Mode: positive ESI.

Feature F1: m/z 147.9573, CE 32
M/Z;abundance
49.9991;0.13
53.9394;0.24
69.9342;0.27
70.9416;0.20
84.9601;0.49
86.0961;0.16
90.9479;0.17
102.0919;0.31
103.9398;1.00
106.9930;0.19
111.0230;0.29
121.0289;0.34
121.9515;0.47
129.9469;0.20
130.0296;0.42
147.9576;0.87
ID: Likely inorganic or metal-containing ion. Estimated probability 0.80. The spectrum may be mixed. Observed at 129 s.

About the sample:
Source: Homo sapiens
Instrument: Thermo Q Exactive HF-X Orbitrap
Preparation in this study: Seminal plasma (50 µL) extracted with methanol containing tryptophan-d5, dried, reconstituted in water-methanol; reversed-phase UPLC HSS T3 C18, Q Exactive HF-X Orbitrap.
Material: NIST SRM 1950 blood plasma
Run type: standard
Sample: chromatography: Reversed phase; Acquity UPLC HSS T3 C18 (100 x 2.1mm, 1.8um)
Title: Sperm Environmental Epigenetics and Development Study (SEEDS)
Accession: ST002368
